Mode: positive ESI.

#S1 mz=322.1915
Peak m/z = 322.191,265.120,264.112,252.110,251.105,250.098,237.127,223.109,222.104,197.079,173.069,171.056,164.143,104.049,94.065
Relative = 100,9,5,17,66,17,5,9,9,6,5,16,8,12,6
ion = C20H24N3O+ precursor,C16H15N3O+•,C16H14N3O+,-,C15H13N3O+•,C15H12N3O+,C17H17O+,-,C16H14O+•,-,-,C10H7N2O+,C11H18N+,C7H6N+,C6H8N+
Assignment: Tentative composition C20H24N3O+. (p = 0.81). tR 617 s.

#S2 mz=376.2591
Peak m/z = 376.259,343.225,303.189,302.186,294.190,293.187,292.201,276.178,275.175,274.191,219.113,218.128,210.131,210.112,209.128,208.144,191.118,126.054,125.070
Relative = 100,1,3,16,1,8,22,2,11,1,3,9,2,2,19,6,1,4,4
ion = C21H34N3O3+ precursor,-,-,C17H24N3O2+,-,-,C16H26N3O2+ from *Nc1cc(NC(=O)C(C)(C)C)cc(NC(=O)C(C)(C)C)c1,-,C16H23N2O2+ from *c1cc(NC(=O)C(C)(C)C)cc(NC(=O)C(C)(C)C)c1,C16H24N3O+,C12H15N2O2+,C12H16N3O+,-,C11H16NO3+,C11H17N2O2+,C11H18N3O+,C11H15N2O+,C6H8NO2+,C6H9N2O+
Assignment: [M+H]+ of C21H33N3O3, probably CC(C)(C)C(=O)Nc1cc(NC(=O)C(C)(C)C)cc(NC(=O)C(C)(C)C)c1. Class: Benzene and substituted derivatives. (p = 0.71). tR 634 s.
Ranked candidates for C21H33N3O3 [M+H]+: CC(C)(C)C(=O)Nc1cc(NC(=O)C(C)(C)C)cc(NC(=O)C(C)(C)C)c1 0.71; something else 0.29

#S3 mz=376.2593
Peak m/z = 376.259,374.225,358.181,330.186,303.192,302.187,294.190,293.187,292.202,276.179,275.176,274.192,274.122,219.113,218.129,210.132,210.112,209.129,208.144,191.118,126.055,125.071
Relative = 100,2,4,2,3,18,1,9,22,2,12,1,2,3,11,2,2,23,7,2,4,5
ion = C21H34N3O3+ precursor,-,-,-,-,C17H24N3O2+,-,-,C16H26N3O2+ from *Nc1cc(NC(=O)C(C)(C)C)cc(NC(=O)C(C)(C)C)c1,-,C16H23N2O2+ from *c1cc(NC(=O)C(C)(C)C)cc(NC(=O)C(C)(C)C)c1,C16H24N3O+,-,C12H15N2O2+,C12H16N3O+,-,C11H16NO3+,C11H17N2O2+,C11H18N3O+,C11H15N2O+,C6H8NO2+,C6H9N2O+
Assignment: [M+H]+ of C21H33N3O3, probably CC(C)(C)C(=O)Nc1cc(NC(=O)C(C)(C)C)cc(NC(=O)C(C)(C)C)c1. Class: Benzene and substituted derivatives. (p = 0.70). tR 620 s.
Ranked candidates for C21H33N3O3 [M+H]+: CC(C)(C)C(=O)Nc1cc(NC(=O)C(C)(C)C)cc(NC(=O)C(C)(C)C)c1 0.70; something else 0.30

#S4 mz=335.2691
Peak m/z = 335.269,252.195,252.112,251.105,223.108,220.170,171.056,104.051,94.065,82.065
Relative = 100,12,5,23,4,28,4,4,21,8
ion = C20H35N2O2+ precursor,C15H26NO2+,-,-,-,C14H22NO+,-,-,C6H8N+,C5H8N+
Assignment: Tentative composition C20H35N2O2+. (p = 0.79). tR 653 s.

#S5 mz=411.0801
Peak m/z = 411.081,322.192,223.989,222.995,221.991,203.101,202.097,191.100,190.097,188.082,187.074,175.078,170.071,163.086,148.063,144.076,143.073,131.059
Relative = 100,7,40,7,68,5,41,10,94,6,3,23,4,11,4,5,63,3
ion = C20H20BrN4O+ precursor,-,-,-,C10H9BrN+,-,C11H12N3O+,-,C10H12N3O+,C10H10N3O+,-,-,-,C9H11N2O+,-,-,C10H9N+•,-
Assignment: Tentative composition C20H20BrN4O+. (p = 0.66). tR 615 s.

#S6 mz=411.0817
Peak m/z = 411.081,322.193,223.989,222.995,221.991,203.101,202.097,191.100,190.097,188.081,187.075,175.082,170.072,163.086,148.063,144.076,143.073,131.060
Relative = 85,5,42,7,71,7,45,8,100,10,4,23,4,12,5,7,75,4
ion = C20H20BrN4O+ precursor,-,-,-,C10H9BrN+,-,C11H12N3O+,-,C10H12N3O+,C10H10N3O+,-,-,C10H8N3+,C9H11N2O+,-,-,C10H9N+•,-
Assignment: Tentative composition C20H20BrN4O+. (p = 0.66). tR 613 s.

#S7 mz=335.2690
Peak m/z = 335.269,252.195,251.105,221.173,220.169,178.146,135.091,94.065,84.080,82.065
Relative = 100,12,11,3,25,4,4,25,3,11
ion = C20H35N2O2+ precursor,C15H26NO2+,-,-,C14H22NO+,C11H18N2+•,-,C6H8N+,C5H10N+,C5H8N+
Assignment: Tentative composition C20H35N2O2+. (p = 0.79). tR 656 s.

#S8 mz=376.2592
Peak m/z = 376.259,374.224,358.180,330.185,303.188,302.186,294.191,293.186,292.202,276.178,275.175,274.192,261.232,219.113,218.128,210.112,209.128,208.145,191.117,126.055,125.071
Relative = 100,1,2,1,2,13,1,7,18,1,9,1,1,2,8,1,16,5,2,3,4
ion = C21H34N3O3+ precursor,-,-,-,-,C17H24N3O2+,-,C16H25N2O3+,C16H26N3O2+ from *Nc1cc(NC(=O)C(C)(C)C)cc(NC(=O)C(C)(C)C)c1,-,C16H23N2O2+ from *c1cc(NC(=O)C(C)(C)C)cc(NC(=O)C(C)(C)C)c1,-,C17H29N2+,C12H15N2O2+,C12H16N3O+,C11H16NO3+,C11H17N2O2+,C11H18N3O+,-,C6H8NO2+,C6H9N2O+
Assignment: [M+H]+ of C21H33N3O3, probably CC(C)(C)C(=O)Nc1cc(NC(=O)C(C)(C)C)cc(NC(=O)C(C)(C)C)c1. Class: Benzene and substituted derivatives. (p = 0.71). tR 618 s.
Ranked candidates for C21H33N3O3 [M+H]+: CC(C)(C)C(=O)Nc1cc(NC(=O)C(C)(C)C)cc(NC(=O)C(C)(C)C)c1 0.71; something else 0.29

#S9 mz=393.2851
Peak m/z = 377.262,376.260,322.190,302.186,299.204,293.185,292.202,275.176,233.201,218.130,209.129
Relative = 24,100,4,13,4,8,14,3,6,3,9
ion = -,C21H34N3O3+,-,C19H26O3+•,-,C16H25N2O3+,C16H26N3O2+,-,C15H25N2+,-,C11H17N2O2+
Assignment: Tentatively CC(C)(C)C(=O)Nc1cc(NC(=O)C(C)(C)C)cc(NC(=O)C(C)(C)C)c1 (C21H33N3O3, [M+NH4]+). Class: Benzene and substituted derivatives. (p = 0.67). tR 612 s.
Ranked candidates for C21H33N3O3 [M+NH4]+: CC(C)(C)C(=O)Nc1cc(NC(=O)C(C)(C)C)cc(NC(=O)C(C)(C)C)c1 0.67; N-[3,5-bis(2-methylbutanoylamino)phenyl]-2-methylbutanamide, CCC(C)C(=O)Nc1cc(NC(=O)C(C)CC)cc(NC(=O)C(C)CC)c1 0.05; something else 0.28

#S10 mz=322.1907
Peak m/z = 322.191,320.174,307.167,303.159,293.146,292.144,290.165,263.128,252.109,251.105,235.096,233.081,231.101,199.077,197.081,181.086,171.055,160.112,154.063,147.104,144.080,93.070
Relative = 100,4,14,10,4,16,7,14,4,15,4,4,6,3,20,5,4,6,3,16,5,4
ion = C20H24N3O+ precursor,-,C19H21N3O+•,-,-,C18H18N3O+,C19H20N3+,-,-,C15H13N3O+•,-,-,-,-,-,-,C10H7N2O+,C11H14N+,-,C10H13N+•,C10H10N+,C7H9+
Assignment: Composition C20H24N3O+; not identified further. Class: Pyrroles. This scan alone may not settle the call. (p = 0.96). tR 636 s.

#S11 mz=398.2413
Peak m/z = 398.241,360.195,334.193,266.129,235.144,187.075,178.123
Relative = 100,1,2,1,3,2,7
ion = C21H33N3NaO3+ precursor,-,-,-,C13H19N2O2+,C12H11O2+,C11H16NO+
Assignment: Tentatively CC(C)(C)C(=O)Nc1cc(NC(=O)C(C)(C)C)cc(NC(=O)C(C)(C)C)c1 (C21H33N3O3, [M+Na]+). Class: Benzene and substituted derivatives. This ion alone may not settle the call. (p = 0.61). tR 623 s.

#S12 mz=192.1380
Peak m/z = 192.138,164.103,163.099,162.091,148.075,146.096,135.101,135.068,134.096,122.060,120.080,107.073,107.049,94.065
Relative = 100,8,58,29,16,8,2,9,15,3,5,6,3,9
ion = C12H18NO+ precursor,-,C10H13NO+•,C10H12NO+,C9H10NO+,C10H12N+,-,C8H9NO+•,C9H12N+,C7H8NO+,C8H10N+,-,C7H7O+,C6H8N+
Assignment: Likely formula C12H17NO ([M+H]+, ion C12H18NO+). (p = 0.85). tR 616 s.
Ranked candidates for C12H17NO [M+H]+: 4-(diethylamino)-2-methylbenzaldehyde, CCN(CC)c1ccc(C=O)c(C)c1 0.17; something else 0.83

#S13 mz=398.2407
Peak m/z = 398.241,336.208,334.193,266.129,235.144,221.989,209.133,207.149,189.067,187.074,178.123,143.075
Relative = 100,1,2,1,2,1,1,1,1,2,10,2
ion = C21H33N3NaO3+ precursor,-,-,-,C13H19N2O2+,-,C16H17+,C12H19N2O+,-,-,C11H16NO+,-
Assignment: Tentatively CC(C)(C)C(=O)Nc1cc(NC(=O)C(C)(C)C)cc(NC(=O)C(C)(C)C)c1 (C21H33N3O3, [M+Na]+). Class: Benzene and substituted derivatives. This ion alone may not settle the call. (p = 0.61). tR 625 s.

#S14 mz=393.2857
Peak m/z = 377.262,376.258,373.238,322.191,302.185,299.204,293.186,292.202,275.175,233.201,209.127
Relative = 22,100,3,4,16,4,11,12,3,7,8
ion = -,C21H34N3O3+,-,-,-,-,C16H25N2O3+,C16H26N3O2+,-,C15H25N2+,-
Assignment: Tentatively CC(C)(C)C(=O)Nc1cc(NC(=O)C(C)(C)C)cc(NC(=O)C(C)(C)C)c1 (C21H33N3O3, [M+NH4]+). Class: Benzene and substituted derivatives. (p = 0.66). tR 611 s.
Ranked candidates for C21H33N3O3 [M+NH4]+: CC(C)(C)C(=O)Nc1cc(NC(=O)C(C)(C)C)cc(NC(=O)C(C)(C)C)c1 0.66; N-[3,5-bis(2-methylbutanoylamino)phenyl]-2-methylbutanamide, CCC(C)C(=O)Nc1cc(NC(=O)C(C)CC)cc(NC(=O)C(C)CC)c1 0.05; something else 0.29

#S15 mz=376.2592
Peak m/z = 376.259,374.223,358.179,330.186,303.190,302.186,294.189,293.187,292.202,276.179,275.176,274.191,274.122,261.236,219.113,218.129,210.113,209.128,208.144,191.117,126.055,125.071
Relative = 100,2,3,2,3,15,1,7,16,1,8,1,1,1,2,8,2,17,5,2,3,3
ion = C21H34N3O3+ precursor,-,-,-,-,C17H24N3O2+,-,-,C16H26N3O2+ from *Nc1cc(NC(=O)C(C)(C)C)cc(NC(=O)C(C)(C)C)c1,-,C16H23N2O2+ from *c1cc(NC(=O)C(C)(C)C)cc(NC(=O)C(C)(C)C)c1,C16H24N3O+,-,-,C12H15N2O2+,C12H16N3O+,C11H16NO3+,C11H17N2O2+,C11H18N3O+,C11H15N2O+,C6H8NO2+,C6H9N2O+
Assignment: [M+H]+ of C21H33N3O3, probably CC(C)(C)C(=O)Nc1cc(NC(=O)C(C)(C)C)cc(NC(=O)C(C)(C)C)c1. Class: Benzene and substituted derivatives. (p = 0.71). tR 619 s.
Ranked candidates for C21H33N3O3 [M+H]+: CC(C)(C)C(=O)Nc1cc(NC(=O)C(C)(C)C)cc(NC(=O)C(C)(C)C)c1 0.71; something else 0.29

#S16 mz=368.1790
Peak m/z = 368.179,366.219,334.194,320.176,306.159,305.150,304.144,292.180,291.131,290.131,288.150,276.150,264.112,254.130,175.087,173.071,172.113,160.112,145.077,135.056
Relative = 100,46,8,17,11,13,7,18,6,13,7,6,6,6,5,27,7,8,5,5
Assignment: Precursor loses CH4S to 320.176. Low-mass fragments fit 160.112 C11H14N+. tR 632 s.

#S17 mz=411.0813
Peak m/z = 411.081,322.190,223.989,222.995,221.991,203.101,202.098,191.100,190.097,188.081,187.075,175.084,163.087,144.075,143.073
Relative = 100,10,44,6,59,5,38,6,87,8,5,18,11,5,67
ion = C20H20BrN4O+ precursor,-,-,-,C10H9BrN+,-,C11H12N3O+,-,C10H12N3O+,C10H10N3O+,-,-,C9H11N2O+,-,C10H9N+•
Assignment: Tentative composition C20H20BrN4O+. (p = 0.66). tR 617 s.

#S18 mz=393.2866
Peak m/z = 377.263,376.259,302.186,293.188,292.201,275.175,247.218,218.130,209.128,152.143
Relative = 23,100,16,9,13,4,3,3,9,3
ion = -,C21H34N3O3+,-,-,C16H26N3O2+,-,-,-,C11H17N2O2+,-
Assignment: Tentatively CC(C)(C)C(=O)Nc1cc(NC(=O)C(C)(C)C)cc(NC(=O)C(C)(C)C)c1 (C21H33N3O3, [M+NH4]+). Class: Benzene and substituted derivatives. (p = 0.67). tR 626 s.
Ranked candidates for C21H33N3O3 [M+NH4]+: CC(C)(C)C(=O)Nc1cc(NC(=O)C(C)(C)C)cc(NC(=O)C(C)(C)C)c1 0.67; N-[3,5-bis(2-methylbutanoylamino)phenyl]-2-methylbutanamide, CCC(C)C(=O)Nc1cc(NC(=O)C(C)CC)cc(NC(=O)C(C)CC)c1 0.05; something else 0.28

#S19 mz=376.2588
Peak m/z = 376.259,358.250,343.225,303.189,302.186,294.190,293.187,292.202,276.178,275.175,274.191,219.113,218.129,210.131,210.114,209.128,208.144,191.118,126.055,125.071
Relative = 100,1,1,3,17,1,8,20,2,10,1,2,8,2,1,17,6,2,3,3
ion = C21H34N3O3+ precursor,-,-,-,C17H24N3O2+,-,-,C16H26N3O2+ from *Nc1cc(NC(=O)C(C)(C)C)cc(NC(=O)C(C)(C)C)c1,-,C16H23N2O2+ from *c1cc(NC(=O)C(C)(C)C)cc(NC(=O)C(C)(C)C)c1,C16H24N3O+,C12H15N2O2+,C12H16N3O+,-,-,C11H17N2O2+,C11H18N3O+,C11H15N2O+,C6H8NO2+,C6H9N2O+
Assignment: [M+H]+ of C21H33N3O3, probably CC(C)(C)C(=O)Nc1cc(NC(=O)C(C)(C)C)cc(NC(=O)C(C)(C)C)c1. Class: Benzene and substituted derivatives. (p = 0.71). tR 632 s.
Ranked candidates for C21H33N3O3 [M+H]+: CC(C)(C)C(=O)Nc1cc(NC(=O)C(C)(C)C)cc(NC(=O)C(C)(C)C)c1 0.71; something else 0.29

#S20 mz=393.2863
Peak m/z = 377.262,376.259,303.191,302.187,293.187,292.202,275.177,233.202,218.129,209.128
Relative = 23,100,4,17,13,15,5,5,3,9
ion = -,C21H34N3O3+,-,C19H26O3+•,C16H25N2O3+,C16H26N3O2+,-,C15H25N2+,-,C11H17N2O2+
Assignment: Tentatively CC(C)(C)C(=O)Nc1cc(NC(=O)C(C)(C)C)cc(NC(=O)C(C)(C)C)c1 (C21H33N3O3, [M+NH4]+). Class: Benzene and substituted derivatives. (p = 0.67). tR 625 s.
Ranked candidates for C21H33N3O3 [M+NH4]+: CC(C)(C)C(=O)Nc1cc(NC(=O)C(C)(C)C)cc(NC(=O)C(C)(C)C)c1 0.67; N-[3,5-bis(2-methylbutanoylamino)phenyl]-2-methylbutanamide, CCC(C)C(=O)Nc1cc(NC(=O)C(C)CC)cc(NC(=O)C(C)CC)c1 0.05; something else 0.28

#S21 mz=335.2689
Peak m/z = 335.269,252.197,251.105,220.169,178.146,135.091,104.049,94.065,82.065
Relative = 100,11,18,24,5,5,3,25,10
ion = C20H35N2O2+ precursor,C15H26NO2+,-,C14H22NO+,C11H18N2+•,C8H11N2+,C7H6N+,C6H8N+,C5H8N+
Assignment: Tentative composition C20H35N2O2+. (p = 0.79). tR 655 s.

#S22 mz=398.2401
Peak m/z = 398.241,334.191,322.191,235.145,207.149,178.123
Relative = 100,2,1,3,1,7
ion = C21H33N3NaO3+ precursor,-,-,-,C12H19N2O+,C11H16NO+
Assignment: Tentatively CC(C)(C)C(=O)Nc1cc(NC(=O)C(C)(C)C)cc(NC(=O)C(C)(C)C)c1 (C21H33N3O3, [M+Na]+). Class: Benzene and substituted derivatives. This ion alone may not settle the call. (p = 0.56). tR 622 s.

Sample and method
Organism: Pseudoalteromonas
Instrument: impact II
Material: bacterial culture from coral isolate
Extract: dried (lyophilized) material
Accession: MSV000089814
